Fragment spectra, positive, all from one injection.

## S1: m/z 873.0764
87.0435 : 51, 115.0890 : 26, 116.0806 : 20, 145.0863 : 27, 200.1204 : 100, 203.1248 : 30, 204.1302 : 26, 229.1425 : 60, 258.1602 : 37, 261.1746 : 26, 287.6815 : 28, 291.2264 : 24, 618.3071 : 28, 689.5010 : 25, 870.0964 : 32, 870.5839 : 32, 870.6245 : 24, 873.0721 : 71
By mass alone: 116.0806 C4H10N3O+, 87.0435 C4H7O2+. It comes off at 676 s.

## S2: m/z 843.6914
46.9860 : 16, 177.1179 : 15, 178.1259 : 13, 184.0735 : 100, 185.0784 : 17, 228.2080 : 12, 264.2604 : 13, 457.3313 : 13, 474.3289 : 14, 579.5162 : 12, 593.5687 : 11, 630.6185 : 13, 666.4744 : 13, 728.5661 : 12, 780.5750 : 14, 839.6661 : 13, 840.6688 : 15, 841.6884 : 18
Ion formula probably C48H96N2O7P+. A better scan would help confirm this. It comes off at 530 s.

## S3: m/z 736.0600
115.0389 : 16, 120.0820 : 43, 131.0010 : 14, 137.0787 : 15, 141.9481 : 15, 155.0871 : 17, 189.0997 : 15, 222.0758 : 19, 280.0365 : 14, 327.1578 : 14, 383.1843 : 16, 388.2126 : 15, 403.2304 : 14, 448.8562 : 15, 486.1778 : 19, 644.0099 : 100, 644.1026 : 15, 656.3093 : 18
By mass alone: 120.0820 C8H10N+, 115.0389 C5H7O3+. Possible markers: 120.0820 (phenylalanine immonium). It comes off at 255 s.

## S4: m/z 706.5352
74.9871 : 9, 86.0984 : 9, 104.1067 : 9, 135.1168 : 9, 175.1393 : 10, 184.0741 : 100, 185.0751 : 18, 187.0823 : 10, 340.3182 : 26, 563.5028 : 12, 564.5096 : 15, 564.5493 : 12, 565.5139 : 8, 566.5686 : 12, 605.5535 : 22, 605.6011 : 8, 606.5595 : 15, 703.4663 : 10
Ion formula probably C38H77NO8P+. It comes off at 559 s.
Peak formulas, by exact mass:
  m/z 606.5595 C35H77NO4P+
  m/z 564.5096 C32H71NO4P+
  m/z 563.5028 C36H67O4+
  m/z 340.3182 C21H42NO2+
  m/z 184.0741 C5H15NO4P+
  m/z 135.1168 C10H15+
  m/z 104.1067 C5H14NO+

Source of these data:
Organism listed for the study: Homo sapiens
MS platform: maXis
Preparation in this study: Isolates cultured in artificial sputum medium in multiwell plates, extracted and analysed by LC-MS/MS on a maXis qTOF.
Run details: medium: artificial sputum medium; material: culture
Study: CF Strains ASM Media
Tags: Cystic Fibrosis, isolates, pathogen
Accession: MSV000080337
